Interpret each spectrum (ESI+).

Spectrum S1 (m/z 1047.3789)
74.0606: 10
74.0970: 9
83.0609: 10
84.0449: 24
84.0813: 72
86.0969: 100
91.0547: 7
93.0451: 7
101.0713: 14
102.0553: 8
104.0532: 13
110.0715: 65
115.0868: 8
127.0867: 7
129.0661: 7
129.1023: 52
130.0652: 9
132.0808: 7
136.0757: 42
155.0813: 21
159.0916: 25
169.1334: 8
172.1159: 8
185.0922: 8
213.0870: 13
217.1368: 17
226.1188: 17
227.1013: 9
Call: Fragments with one fitting formula: 129.0661 C5H9N2O2+, 127.0867 C6H11N2O+, 115.0868 C5H11N2O+, 110.0715 C5H8N3+, 102.0553 C4H8NO2+, 101.0713 C4H9N2O+, 93.0451 C5H5N2+, 91.0547 C7H7+, 86.0969 C5H12N+, 84.0813 C5H10N+, 84.0449 C4H6NO+, 83.0609 C4H7N2+, 74.0970 C4H12N+, 74.0606 C3H8NO+. Retention time: 5.9 min.

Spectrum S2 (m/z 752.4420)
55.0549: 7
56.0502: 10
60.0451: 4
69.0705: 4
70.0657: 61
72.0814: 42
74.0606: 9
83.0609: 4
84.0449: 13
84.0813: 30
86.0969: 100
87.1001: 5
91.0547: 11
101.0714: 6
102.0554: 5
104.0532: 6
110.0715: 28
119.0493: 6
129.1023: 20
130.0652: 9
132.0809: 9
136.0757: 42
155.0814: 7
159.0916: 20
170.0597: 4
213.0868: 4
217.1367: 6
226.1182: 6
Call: Fragments with one fitting formula: 110.0715 C5H8N3+, 101.0714 C4H9N2O+, 91.0547 C7H7+, 86.0969 C5H12N+, 84.0813 C5H10N+, 84.0449 C4H6NO+, 74.0606 C3H8NO+, 72.0814 C4H10N+, 70.0657 C4H8N+, 56.0502 C3H6N+, 55.0549 C4H7+. Ranked ion formulas (unconfirmed): C49H58N3O4+, score 0.09. Retention time: 6.0 min.

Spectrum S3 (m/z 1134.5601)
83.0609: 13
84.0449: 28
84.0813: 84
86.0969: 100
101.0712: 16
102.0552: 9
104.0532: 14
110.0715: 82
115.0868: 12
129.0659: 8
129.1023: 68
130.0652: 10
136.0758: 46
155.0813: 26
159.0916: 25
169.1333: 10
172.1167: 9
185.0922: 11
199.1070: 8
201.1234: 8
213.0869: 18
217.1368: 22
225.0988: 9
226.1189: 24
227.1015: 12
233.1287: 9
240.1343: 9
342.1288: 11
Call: Fragments with one fitting formula: 129.0659 C5H9N2O2+, 115.0868 C5H11N2O+, 110.0715 C5H8N3+, 102.0552 C4H8NO2+, 101.0712 C4H9N2O+, 86.0969 C5H12N+, 84.0813 C5H10N+, 84.0449 C4H6NO+, 83.0609 C4H7N2+. Retention time: 6.0 min.

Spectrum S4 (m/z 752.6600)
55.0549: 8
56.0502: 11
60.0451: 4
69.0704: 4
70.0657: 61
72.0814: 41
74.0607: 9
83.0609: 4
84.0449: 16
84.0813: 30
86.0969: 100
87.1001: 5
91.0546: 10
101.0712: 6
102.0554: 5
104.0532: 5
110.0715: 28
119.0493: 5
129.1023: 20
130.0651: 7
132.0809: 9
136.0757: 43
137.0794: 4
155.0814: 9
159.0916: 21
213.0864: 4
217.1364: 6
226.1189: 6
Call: Fragments with one fitting formula: 110.0715 C5H8N3+, 101.0712 C4H9N2O+, 91.0546 C7H7+, 86.0969 C5H12N+, 84.0813 C5H10N+, 84.0449 C4H6NO+, 74.0607 C3H8NO+, 72.0814 C4H10N+, 70.0657 C4H8N+, 56.0502 C3H6N+, 55.0549 C4H7+. Retention time: 6.0 min.

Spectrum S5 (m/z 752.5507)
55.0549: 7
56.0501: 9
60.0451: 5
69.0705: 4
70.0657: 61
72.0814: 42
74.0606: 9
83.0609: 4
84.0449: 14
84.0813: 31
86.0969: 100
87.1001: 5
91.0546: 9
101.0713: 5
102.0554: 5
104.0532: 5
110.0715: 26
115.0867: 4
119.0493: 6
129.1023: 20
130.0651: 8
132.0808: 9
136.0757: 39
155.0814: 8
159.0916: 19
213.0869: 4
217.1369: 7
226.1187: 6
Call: Fragments with one fitting formula: 110.0715 C5H8N3+, 102.0554 C4H8NO2+, 101.0713 C4H9N2O+, 91.0546 C7H7+, 86.0969 C5H12N+, 84.0813 C5H10N+, 84.0449 C4H6NO+, 74.0606 C3H8NO+, 72.0814 C4H10N+, 70.0657 C4H8N+, 60.0451 C2H6NO+, 56.0501 C3H6N+, 55.0549 C4H7+. Retention time: 6.0 min.

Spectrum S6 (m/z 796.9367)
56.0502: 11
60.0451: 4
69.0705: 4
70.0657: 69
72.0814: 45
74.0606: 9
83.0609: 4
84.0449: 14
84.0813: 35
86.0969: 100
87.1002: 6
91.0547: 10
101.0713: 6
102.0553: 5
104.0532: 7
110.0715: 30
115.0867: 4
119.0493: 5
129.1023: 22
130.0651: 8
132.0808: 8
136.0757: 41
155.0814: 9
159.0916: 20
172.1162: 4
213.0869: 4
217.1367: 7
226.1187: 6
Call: Fragments with one fitting formula: 110.0715 C5H8N3+, 102.0553 C4H8NO2+, 101.0713 C4H9N2O+, 91.0547 C7H7+, 86.0969 C5H12N+, 84.0813 C5H10N+, 84.0449 C4H6NO+, 74.0606 C3H8NO+, 72.0814 C4H10N+, 70.0657 C4H8N+, 56.0502 C3H6N+. Retention time: 6.1 min.

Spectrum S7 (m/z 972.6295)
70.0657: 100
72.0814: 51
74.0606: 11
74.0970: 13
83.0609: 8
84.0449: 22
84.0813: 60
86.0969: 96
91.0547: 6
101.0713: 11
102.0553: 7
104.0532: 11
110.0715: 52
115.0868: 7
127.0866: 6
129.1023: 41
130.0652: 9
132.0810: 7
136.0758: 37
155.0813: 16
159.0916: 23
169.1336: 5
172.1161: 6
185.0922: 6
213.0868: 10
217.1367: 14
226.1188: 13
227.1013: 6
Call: Fragments with one fitting formula: 169.1336 C9H17N2O+, 127.0866 C6H11N2O+, 115.0868 C5H11N2O+, 110.0715 C5H8N3+, 102.0553 C4H8NO2+, 101.0713 C4H9N2O+, 91.0547 C7H7+, 86.0969 C5H12N+, 84.0813 C5H10N+, 84.0449 C4H6NO+, 83.0609 C4H7N2+, 74.0970 C4H12N+, 74.0606 C3H8NO+, 72.0814 C4H10N+, 70.0657 C4H8N+. Retention time: 6.2 min.

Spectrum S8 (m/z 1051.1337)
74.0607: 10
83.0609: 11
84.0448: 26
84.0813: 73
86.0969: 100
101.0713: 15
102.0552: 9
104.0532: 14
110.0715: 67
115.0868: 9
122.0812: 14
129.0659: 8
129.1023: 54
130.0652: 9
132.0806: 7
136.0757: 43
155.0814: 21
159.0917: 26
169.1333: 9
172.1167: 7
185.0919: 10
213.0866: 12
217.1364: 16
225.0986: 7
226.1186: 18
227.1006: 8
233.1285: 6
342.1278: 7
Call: Fragments with one fitting formula: 129.0659 C5H9N2O2+, 122.0812 C4H12NO3+, 115.0868 C5H11N2O+, 110.0715 C5H8N3+, 102.0552 C4H8NO2+, 101.0713 C4H9N2O+, 86.0969 C5H12N+, 84.0813 C5H10N+, 84.0448 C4H6NO+, 83.0609 C4H7N2+, 74.0607 C3H8NO+. Retention time: 6.2 min.

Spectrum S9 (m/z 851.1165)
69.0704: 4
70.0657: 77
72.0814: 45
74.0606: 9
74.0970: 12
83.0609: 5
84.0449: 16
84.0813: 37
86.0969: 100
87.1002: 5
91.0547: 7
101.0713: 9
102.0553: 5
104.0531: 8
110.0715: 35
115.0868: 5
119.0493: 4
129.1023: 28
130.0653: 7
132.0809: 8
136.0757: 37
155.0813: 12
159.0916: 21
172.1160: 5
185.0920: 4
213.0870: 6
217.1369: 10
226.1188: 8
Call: Fragments with one fitting formula: 115.0868 C5H11N2O+, 110.0715 C5H8N3+, 101.0713 C4H9N2O+, 91.0547 C7H7+, 86.0969 C5H12N+, 84.0813 C5H10N+, 84.0449 C4H6NO+, 83.0609 C4H7N2+, 74.0970 C4H12N+, 74.0606 C3H8NO+, 72.0814 C4H10N+, 70.0657 C4H8N+. Retention time: 6.2 min.

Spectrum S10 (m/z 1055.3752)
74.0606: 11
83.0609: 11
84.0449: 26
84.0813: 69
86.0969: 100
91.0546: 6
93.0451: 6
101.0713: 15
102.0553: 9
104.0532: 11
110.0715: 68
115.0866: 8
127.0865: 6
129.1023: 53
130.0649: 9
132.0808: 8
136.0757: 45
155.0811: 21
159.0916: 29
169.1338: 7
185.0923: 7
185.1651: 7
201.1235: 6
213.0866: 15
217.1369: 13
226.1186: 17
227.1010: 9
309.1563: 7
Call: Fragments with one fitting formula: 169.1338 C9H17N2O+, 127.0865 C6H11N2O+, 115.0866 C5H11N2O+, 110.0715 C5H8N3+, 102.0553 C4H8NO2+, 101.0713 C4H9N2O+, 93.0451 C5H5N2+, 91.0546 C7H7+, 86.0969 C5H12N+, 84.0813 C5H10N+, 84.0449 C4H6NO+, 83.0609 C4H7N2+, 74.0606 C3H8NO+. Retention time: 6.2 min.

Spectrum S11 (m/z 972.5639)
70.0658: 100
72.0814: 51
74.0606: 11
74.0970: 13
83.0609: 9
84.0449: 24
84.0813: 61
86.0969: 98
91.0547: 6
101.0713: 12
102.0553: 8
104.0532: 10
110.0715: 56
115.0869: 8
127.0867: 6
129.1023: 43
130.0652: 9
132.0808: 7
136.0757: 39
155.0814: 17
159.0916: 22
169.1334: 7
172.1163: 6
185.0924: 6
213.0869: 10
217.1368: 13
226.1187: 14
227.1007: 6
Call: Fragments with one fitting formula: 127.0867 C6H11N2O+, 115.0869 C5H11N2O+, 110.0715 C5H8N3+, 102.0553 C4H8NO2+, 101.0713 C4H9N2O+, 91.0547 C7H7+, 86.0969 C5H12N+, 84.0813 C5H10N+, 84.0449 C4H6NO+, 83.0609 C4H7N2+, 74.0970 C4H12N+, 74.0606 C3H8NO+, 72.0814 C4H10N+, 70.0658 C4H8N+. Retention time: 6.3 min.

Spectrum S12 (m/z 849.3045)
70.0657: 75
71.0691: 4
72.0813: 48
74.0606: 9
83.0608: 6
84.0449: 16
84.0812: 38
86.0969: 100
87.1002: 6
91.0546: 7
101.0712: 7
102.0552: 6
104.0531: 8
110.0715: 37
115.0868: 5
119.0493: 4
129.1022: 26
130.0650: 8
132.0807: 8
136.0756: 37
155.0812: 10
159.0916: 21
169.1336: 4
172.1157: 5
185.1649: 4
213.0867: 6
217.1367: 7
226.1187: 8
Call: Fragments with one fitting formula: 110.0715 C5H8N3+, 102.0552 C4H8NO2+, 101.0712 C4H9N2O+, 91.0546 C7H7+, 86.0969 C5H12N+, 84.0812 C5H10N+, 84.0449 C4H6NO+, 83.0608 C4H7N2+, 74.0606 C3H8NO+, 72.0813 C4H10N+, 70.0657 C4H8N+. Retention time: 6.4 min.

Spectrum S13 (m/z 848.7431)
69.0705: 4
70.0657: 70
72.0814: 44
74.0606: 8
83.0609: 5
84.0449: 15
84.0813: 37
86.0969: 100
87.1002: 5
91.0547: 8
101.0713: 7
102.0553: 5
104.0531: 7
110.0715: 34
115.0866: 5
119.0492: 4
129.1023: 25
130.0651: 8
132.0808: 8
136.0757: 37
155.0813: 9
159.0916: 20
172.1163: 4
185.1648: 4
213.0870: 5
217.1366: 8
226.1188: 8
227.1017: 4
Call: Fragments with one fitting formula: 110.0715 C5H8N3+, 101.0713 C4H9N2O+, 91.0547 C7H7+, 86.0969 C5H12N+, 84.0813 C5H10N+, 84.0449 C4H6NO+, 83.0609 C4H7N2+, 74.0606 C3H8NO+, 72.0814 C4H10N+, 70.0657 C4H8N+. Retention time: 6.5 min.

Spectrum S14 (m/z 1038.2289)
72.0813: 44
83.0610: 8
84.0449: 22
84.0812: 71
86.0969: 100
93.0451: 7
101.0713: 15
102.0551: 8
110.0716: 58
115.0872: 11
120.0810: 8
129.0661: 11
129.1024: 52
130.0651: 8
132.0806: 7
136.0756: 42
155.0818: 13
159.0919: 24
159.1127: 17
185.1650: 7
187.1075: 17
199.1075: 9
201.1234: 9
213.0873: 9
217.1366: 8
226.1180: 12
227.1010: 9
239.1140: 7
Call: Fragments with one fitting formula: 129.0661 C5H9N2O2+, 120.0810 C8H10N+, 115.0872 C5H11N2O+, 110.0716 C5H8N3+, 102.0551 C4H8NO2+, 101.0713 C4H9N2O+, 93.0451 C5H5N2+, 86.0969 C5H12N+, 84.0812 C5H10N+, 84.0449 C4H6NO+, 83.0610 C4H7N2+, 72.0813 C4H10N+. Retention time: 6.5 min.

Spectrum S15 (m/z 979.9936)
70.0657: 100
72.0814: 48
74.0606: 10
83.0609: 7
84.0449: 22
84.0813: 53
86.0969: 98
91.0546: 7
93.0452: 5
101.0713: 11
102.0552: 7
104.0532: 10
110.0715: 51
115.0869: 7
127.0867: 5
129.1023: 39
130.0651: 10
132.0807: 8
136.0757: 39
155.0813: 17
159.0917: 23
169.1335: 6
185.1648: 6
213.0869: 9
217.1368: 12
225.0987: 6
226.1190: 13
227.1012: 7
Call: Fragments with one fitting formula: 127.0867 C6H11N2O+, 115.0869 C5H11N2O+, 110.0715 C5H8N3+, 102.0552 C4H8NO2+, 101.0713 C4H9N2O+, 91.0546 C7H7+, 86.0969 C5H12N+, 84.0813 C5H10N+, 84.0449 C4H6NO+, 83.0609 C4H7N2+, 74.0606 C3H8NO+, 72.0814 C4H10N+, 70.0657 C4H8N+. Retention time: 6.5 min.

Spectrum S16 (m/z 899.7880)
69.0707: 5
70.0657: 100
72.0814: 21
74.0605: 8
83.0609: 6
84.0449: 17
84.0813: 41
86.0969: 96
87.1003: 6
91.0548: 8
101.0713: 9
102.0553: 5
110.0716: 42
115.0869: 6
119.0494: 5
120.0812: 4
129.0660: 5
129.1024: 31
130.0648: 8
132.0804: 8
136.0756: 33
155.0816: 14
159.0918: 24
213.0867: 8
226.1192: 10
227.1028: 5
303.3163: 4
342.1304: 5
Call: Fragments with one fitting formula: 129.0660 C5H9N2O2+, 115.0869 C5H11N2O+, 110.0716 C5H8N3+, 102.0553 C4H8NO2+, 101.0713 C4H9N2O+, 91.0548 C7H7+, 86.0969 C5H12N+, 84.0813 C5H10N+, 84.0449 C4H6NO+, 83.0609 C4H7N2+, 74.0605 C3H8NO+, 72.0814 C4H10N+, 70.0657 C4H8N+. Retention time: 6.5 min.

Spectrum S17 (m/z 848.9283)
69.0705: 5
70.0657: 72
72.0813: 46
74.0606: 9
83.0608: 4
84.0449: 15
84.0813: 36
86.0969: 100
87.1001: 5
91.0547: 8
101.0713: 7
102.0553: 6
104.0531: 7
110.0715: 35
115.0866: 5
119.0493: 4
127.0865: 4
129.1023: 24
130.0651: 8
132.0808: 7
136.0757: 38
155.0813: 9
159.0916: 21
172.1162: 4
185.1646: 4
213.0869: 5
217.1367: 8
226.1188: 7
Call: Fragments with one fitting formula: 110.0715 C5H8N3+, 102.0553 C4H8NO2+, 101.0713 C4H9N2O+, 91.0547 C7H7+, 86.0969 C5H12N+, 84.0813 C5H10N+, 84.0449 C4H6NO+, 74.0606 C3H8NO+, 72.0813 C4H10N+, 70.0657 C4H8N+. Retention time: 6.5 min.

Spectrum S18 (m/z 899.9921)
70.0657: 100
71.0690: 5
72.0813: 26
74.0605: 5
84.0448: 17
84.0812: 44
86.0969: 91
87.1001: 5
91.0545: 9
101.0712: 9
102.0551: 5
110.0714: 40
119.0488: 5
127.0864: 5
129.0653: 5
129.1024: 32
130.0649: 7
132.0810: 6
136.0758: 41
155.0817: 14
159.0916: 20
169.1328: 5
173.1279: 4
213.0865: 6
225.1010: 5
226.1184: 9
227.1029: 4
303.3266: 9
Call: Fragments with one fitting formula: 110.0714 C5H8N3+, 102.0551 C4H8NO2+, 101.0712 C4H9N2O+, 91.0545 C7H7+, 86.0969 C5H12N+, 84.0812 C5H10N+, 84.0448 C4H6NO+, 72.0813 C4H10N+, 70.0657 C4H8N+. Retention time: 6.5 min.

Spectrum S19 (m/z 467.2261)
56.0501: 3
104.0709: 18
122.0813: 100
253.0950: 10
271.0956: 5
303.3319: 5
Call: Fragments with one fitting formula: 122.0813 C4H12NO3+, 104.0709 C4H10NO2+. Retention time: 6.5 min.

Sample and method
MS platform: Q Exactive HF
Run details: run type: blank
Title: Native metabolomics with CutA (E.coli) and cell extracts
